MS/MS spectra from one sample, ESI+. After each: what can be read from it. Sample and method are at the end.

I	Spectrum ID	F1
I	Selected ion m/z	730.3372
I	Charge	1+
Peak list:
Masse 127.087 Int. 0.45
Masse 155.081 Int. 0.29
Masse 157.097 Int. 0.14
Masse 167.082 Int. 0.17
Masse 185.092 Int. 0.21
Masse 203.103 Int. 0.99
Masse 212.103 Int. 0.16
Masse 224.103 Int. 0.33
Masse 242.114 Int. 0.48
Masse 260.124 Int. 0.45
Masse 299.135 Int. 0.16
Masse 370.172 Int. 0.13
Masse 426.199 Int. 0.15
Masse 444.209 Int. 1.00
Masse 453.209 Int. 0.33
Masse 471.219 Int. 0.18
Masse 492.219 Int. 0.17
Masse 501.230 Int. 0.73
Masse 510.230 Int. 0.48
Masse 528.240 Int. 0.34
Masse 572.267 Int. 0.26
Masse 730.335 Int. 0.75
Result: Low-mass fragments fit 167.082 C8H11N2O2+, 157.097 C7H13N2O2+. Candidate ion formulas, none certain: C29H48N9O13+, score 0.11; C28H52N5O17+, score 0.08. tR 1.5 min.

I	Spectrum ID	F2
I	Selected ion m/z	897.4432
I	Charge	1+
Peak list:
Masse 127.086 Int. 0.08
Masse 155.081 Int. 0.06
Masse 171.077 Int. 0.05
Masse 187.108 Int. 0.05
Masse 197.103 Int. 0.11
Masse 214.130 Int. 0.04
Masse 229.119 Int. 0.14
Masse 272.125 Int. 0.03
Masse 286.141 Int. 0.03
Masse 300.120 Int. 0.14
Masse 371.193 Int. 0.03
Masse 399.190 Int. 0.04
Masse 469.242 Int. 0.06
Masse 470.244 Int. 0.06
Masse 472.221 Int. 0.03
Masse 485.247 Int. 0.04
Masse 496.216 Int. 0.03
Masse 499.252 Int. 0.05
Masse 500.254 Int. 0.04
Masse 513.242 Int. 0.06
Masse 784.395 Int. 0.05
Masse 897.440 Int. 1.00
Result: Low-mass fragments fit 171.077 C7H11N2O3+. tR 1.6 min.

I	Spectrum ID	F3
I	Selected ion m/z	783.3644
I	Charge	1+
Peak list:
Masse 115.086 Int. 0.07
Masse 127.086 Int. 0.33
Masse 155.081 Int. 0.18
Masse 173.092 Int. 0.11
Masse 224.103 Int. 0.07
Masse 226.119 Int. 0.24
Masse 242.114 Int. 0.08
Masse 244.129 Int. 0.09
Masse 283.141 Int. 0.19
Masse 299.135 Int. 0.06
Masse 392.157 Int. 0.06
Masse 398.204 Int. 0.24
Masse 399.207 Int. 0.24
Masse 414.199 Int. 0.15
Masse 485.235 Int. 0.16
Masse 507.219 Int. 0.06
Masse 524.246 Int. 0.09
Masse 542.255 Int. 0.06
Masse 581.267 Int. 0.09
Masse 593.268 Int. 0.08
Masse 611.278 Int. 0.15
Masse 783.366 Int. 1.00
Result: Low-mass fragments fit 173.092 C7H13N2O3+, 115.086 C5H11N2O+. tR 1.5 min.

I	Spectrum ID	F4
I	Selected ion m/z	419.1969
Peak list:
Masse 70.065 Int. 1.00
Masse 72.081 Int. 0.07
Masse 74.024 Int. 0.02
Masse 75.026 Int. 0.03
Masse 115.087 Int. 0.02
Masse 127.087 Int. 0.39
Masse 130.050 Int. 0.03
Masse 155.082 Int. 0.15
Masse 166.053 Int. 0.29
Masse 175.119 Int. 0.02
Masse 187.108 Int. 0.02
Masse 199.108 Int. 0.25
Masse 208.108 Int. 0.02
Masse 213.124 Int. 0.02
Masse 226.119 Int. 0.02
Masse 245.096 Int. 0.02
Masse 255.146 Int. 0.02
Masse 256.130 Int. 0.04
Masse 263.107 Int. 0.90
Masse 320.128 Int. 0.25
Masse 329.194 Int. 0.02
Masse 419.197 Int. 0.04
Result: Low-mass fragments fit 72.081 C4H10N+, 70.065 C4H8N+. Commonly read as 70.065 (proline immonium), though other structures fit. Candidate ion formulas, none certain: C17H31N4O6S+, score 0.13. tR 1.5 min.

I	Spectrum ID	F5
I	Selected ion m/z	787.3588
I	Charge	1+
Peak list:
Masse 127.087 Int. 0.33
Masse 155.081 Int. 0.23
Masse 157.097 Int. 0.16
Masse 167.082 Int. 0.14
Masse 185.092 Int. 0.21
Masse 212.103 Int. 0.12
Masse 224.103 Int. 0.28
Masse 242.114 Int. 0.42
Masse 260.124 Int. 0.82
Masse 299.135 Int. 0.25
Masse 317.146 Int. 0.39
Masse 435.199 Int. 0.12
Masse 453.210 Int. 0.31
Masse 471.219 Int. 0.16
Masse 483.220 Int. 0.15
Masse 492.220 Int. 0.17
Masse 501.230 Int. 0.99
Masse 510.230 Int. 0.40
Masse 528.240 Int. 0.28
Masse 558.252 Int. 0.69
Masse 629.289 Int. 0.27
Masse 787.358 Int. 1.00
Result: Low-mass fragments fit 167.082 C8H11N2O2+, 157.097 C7H13N2O2+. tR 1.6 min.

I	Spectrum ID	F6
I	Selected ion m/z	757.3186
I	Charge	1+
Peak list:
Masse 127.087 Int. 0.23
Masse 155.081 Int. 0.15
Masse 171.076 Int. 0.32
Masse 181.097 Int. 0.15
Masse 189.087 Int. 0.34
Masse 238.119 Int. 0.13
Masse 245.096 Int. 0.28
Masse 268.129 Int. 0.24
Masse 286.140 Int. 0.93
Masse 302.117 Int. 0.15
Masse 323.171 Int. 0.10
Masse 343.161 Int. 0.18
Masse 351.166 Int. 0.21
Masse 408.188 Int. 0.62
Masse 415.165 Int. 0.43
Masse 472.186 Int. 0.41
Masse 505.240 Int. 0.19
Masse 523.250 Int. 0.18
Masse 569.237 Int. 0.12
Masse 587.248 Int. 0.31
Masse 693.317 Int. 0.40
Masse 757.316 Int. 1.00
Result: Low-mass fragments fit 171.076 C7H11N2O3+. Candidate ion formulas, none certain: C38H49N2O14+, score 0.09. tR 1.5 min.

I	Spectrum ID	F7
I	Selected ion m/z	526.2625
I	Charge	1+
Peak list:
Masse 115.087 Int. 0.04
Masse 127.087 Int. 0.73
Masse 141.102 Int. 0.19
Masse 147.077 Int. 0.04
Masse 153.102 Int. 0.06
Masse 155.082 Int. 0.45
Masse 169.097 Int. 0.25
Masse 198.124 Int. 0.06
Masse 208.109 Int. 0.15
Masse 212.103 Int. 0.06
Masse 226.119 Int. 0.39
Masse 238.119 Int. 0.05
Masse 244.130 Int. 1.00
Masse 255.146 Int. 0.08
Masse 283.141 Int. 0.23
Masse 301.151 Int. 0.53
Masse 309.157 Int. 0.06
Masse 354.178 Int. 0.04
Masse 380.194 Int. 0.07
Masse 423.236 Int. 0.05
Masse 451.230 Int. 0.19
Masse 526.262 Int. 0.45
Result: [M+H]+ of C22H35N7O8; a weak lead is CC(NC(=O)C1CCCN1C(=O)CN)C(=O)NCC(=O)N1CCCC1C(=O)NC(C)C(=O)NCC(=O)O or something close to it. tR 1.5 min.
Ranked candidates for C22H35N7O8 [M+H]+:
  26% CC(NC(=O)C1CCCN1C(=O)CN)C(=O)NCC(=O)N1CCCC1C(=O)NC(C)C(=O)NCC(=O)O
  74% something else
Assigned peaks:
  115.087 C5H11N2O+
  141.102 C7H13N2O+
  153.102 C8H13N2O+
  169.097 C8H13N2O2+
  198.124 C9H16N3O2+
  208.109 C10H14N3O2+
  212.103 C9H14N3O3+
  226.119 C10H16N3O3+
  238.119 C11H16N3O3+
  244.130 C10H18N3O4+
  255.146 C11H19N4O3+
  283.141 C12H19N4O4+
  301.151 C12H21N4O5+
  309.157 C14H21N4O4+
  354.178 C15H24N5O5+
  380.194 C17H26N5O5+
  423.236 C19H31N6O5+
  451.230 C20H31N6O6+ (loss of C2H5NO2)
  526.262 C22H36N7O8+ (precursor)

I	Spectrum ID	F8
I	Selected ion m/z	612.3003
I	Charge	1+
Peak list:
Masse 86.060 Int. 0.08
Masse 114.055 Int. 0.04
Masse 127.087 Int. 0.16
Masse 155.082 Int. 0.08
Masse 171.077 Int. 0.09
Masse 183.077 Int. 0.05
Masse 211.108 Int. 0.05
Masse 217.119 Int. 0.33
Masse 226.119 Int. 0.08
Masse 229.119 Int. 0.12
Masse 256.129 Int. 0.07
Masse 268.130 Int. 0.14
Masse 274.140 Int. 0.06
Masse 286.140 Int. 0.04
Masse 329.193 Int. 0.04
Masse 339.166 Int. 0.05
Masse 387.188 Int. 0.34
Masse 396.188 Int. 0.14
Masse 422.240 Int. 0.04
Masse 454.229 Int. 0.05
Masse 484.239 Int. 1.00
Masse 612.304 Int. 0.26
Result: Low-mass fragments fit 171.077 C7H11N2O3+, 86.060 C4H8NO+. Candidate ion formulas, none certain: C26H42N7O10+, score 0.08. tR 1.5 min.

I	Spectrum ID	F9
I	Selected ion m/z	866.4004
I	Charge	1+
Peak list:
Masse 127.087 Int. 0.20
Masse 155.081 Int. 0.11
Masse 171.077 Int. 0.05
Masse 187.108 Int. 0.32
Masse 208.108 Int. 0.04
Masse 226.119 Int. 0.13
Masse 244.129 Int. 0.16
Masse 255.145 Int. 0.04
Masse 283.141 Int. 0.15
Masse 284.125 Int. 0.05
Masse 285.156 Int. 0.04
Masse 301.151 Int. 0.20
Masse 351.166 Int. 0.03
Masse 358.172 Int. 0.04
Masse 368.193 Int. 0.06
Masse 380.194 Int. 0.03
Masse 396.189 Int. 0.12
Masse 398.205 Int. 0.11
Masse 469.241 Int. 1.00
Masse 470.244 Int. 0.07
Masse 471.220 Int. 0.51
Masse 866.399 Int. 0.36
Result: Low-mass fragments fit 171.077 C7H11N2O3+. tR 1.6 min.

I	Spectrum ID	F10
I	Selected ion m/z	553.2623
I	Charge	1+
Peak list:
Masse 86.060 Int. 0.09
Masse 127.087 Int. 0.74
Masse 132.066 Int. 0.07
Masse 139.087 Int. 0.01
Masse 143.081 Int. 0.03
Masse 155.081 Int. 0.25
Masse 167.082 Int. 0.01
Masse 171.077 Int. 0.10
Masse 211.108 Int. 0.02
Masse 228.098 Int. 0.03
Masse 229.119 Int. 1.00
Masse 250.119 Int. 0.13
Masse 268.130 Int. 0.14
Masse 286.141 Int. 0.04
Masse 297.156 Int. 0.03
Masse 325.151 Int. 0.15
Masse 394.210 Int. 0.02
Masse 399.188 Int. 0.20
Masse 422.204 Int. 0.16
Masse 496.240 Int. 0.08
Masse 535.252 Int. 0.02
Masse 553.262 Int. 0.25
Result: [M+H]+ of C24H36N6O9; a weak lead is NCC(=O)N1CCCC1C(=O)N1CC(O)CC1C(=O)NCC(=O)N1CCCC1C(=O)N1CC(O)CC1C(=O)O or something close to it. tR 1.5 min.
Ranked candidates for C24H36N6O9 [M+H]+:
  55% NCC(=O)N1CCCC1C(=O)N1CC(O)CC1C(=O)NCC(=O)N1CCCC1C(=O)N1CC(O)CC1C(=O)O
  45% something else
Assigned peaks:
  86.060 C4H8NO+
  132.066 C5H10NO3+
  171.077 C7H11N2O3+
  229.119 C10H17N2O4+
  250.119 C12H16N3O3+
  268.130 C12H18N3O4+
  286.141 C12H20N3O5+
  325.151 C14H21N4O5+
  399.188 C17H27N4O7+
  422.204 C19H28N5O6+
  496.240 C22H34N5O8+ (loss of C2H3NO)
  553.262 C24H37N6O9+ (precursor)

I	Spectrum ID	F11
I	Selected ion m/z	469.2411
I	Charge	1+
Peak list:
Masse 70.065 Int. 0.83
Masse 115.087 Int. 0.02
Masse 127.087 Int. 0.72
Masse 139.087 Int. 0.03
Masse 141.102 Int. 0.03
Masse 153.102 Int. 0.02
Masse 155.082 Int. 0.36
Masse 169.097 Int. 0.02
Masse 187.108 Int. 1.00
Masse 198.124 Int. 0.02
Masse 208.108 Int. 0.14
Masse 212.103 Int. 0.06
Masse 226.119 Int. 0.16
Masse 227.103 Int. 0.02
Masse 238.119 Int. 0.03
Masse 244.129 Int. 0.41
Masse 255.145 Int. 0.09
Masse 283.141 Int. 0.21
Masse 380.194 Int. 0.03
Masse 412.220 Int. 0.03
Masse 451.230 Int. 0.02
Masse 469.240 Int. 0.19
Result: [M+H]+ of C20H32N6O7; a weak lead is CC(NC(=O)C1CCCN1C(=O)CNC(=O)C(C)NC(=O)C1CCCN1C(=O)CN)C(=O)O or something close to it. tR 1.6 min.
Ranked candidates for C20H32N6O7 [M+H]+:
  67% CC(NC(=O)C1CCCN1C(=O)CNC(=O)C(C)NC(=O)C1CCCN1C(=O)CN)C(=O)O
  33% something else
Assigned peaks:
  70.065 C4H8N+
  187.108 C8H15N2O3+
  208.108 C10H14N3O2+
  212.103 C9H14N3O3+
  226.119 C10H16N3O3+
  244.129 C10H18N3O4+
  255.145 C11H19N4O3+
  283.141 C12H19N4O4+
  469.240 C20H33N6O7+ (precursor)

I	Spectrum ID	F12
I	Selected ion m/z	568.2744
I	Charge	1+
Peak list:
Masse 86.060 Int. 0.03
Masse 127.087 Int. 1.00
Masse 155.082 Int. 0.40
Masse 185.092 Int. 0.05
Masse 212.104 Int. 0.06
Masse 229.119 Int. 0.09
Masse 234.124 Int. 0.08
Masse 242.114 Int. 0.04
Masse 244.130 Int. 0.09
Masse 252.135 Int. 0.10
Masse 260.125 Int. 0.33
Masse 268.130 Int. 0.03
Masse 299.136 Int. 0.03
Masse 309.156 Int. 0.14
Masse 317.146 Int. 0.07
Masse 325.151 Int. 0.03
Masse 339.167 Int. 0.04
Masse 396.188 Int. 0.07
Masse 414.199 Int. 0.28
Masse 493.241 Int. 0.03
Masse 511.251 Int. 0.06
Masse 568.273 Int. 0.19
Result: Ion formula probably C24H38N7O9+. tR 1.6 min.
Ranked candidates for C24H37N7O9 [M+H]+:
  14% CC(NC(=O)C1CCCN1C(=O)CN)C(=O)NCC(=O)N1CCCC1C(=O)N1CC(O)CC1C(=O)NCC(=O)O
  86% something else
Assigned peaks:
  185.092 C8H13N2O3+
  212.104 C9H14N3O3+
  234.124 C12H16N3O2+
  252.135 C12H18N3O3+
  309.156 C14H21N4O4+
  317.146 C12H21N4O6+
  339.167 C15H23N4O5+
  396.188 C17H26N5O6+
  414.199 C17H28N5O7+
  511.251 C22H35N6O8+ (loss of C2H3NO)
  568.273 C24H38N7O9+ (precursor)

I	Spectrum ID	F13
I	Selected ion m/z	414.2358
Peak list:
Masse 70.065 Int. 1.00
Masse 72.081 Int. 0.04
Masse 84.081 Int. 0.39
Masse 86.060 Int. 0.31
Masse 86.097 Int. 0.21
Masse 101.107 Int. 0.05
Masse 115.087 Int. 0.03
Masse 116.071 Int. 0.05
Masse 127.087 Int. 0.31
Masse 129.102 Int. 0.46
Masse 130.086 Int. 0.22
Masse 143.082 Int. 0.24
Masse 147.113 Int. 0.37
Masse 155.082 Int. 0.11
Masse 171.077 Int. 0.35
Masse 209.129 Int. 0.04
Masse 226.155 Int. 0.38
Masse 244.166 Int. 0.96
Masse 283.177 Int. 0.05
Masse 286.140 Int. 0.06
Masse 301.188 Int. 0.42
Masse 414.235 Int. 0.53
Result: [M+H]+ of C18H31N5O6; a weak lead is NCCCCC(NC(=O)C1CCCN1C(=O)CNC(=O)C1CC(O)CN1)C(=O)O or something close to it. Class: Polypeptides. tR 1.5 min.
Ranked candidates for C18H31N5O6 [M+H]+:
  64% NCCCCC(NC(=O)C1CCCN1C(=O)CNC(=O)C1CC(O)CN1)C(=O)O
  36% something else
Assigned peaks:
  70.065 C4H8N+
  84.081 C5H10N+
  86.060 C4H8NO+
  86.097 C5H12N+
  101.107 C5H13N2+
  116.071 C5H10NO2+
  129.102 C6H13N2O+
  130.086 C6H12NO2+
  143.082 C6H11N2O2+
  147.113 C6H15N2O2+
  171.077 C7H11N2O3+
  226.155 C11H20N3O2+
  244.166 C11H22N3O3+
  283.177 C13H23N4O3+
  286.140 C12H20N3O5+
  301.188 C13H25N4O4+
  414.235 C18H32N5O6+ (precursor)

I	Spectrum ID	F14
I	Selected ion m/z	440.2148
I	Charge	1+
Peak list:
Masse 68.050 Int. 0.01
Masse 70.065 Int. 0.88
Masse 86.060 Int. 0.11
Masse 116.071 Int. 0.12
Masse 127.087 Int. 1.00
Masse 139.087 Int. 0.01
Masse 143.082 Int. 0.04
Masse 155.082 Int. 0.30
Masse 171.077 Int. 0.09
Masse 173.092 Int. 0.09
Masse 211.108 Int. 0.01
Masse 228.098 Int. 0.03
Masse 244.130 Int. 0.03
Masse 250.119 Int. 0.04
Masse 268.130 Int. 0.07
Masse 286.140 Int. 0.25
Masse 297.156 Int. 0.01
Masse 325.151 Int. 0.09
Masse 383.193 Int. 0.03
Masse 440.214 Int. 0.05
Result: [M+H]+ of C19H29N5O7; a weak lead is NCC(=O)N1CCCC1C(=O)N1CC(O)CC1C(=O)NCC(=O)N1CCCC1C(=O)O or something close to it. tR 1.6 min.
Ranked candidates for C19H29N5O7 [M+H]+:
  69% NCC(=O)N1CCCC1C(=O)N1CC(O)CC1C(=O)NCC(=O)N1CCCC1C(=O)O
  31% something else
Assigned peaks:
  70.065 C4H8N+
  86.060 C4H8NO+
  116.071 C5H10NO2+
  171.077 C7H11N2O3+
  173.092 C7H13N2O3+
  268.130 C12H18N3O4+
  286.140 C12H20N3O5+
  325.151 C14H21N4O5+
  440.214 C19H30N5O7+ (precursor)

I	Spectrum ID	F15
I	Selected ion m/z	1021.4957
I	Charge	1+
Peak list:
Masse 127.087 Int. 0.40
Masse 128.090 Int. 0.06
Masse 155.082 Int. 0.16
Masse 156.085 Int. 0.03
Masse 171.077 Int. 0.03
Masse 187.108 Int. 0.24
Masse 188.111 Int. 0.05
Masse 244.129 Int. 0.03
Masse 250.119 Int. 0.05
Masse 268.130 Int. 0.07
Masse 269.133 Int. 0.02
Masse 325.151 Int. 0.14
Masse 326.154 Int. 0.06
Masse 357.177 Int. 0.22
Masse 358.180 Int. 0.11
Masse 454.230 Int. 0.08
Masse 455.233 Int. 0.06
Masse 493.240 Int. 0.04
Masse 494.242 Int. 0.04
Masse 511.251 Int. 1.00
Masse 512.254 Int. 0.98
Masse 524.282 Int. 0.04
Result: Likely formula C22H34N6O8 ([2M+H]+, ion C44H69N12O16+). Class: Polypeptides. Another ion of the same compound would help confirm this. tR 1.4 min.
Assigned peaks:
  187.108 C8H15N2O3+
  250.119 C12H16N3O3+

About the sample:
Organism or sample type: Burkholderia
MS platform: Orbitrap ID-X
Preparation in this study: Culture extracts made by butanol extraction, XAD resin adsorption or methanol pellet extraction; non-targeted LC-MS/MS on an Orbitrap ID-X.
Sample: medium: 2S4G; extract: XAD resin; method: Orbitrap ID-X LC-MS/MS
Dataset: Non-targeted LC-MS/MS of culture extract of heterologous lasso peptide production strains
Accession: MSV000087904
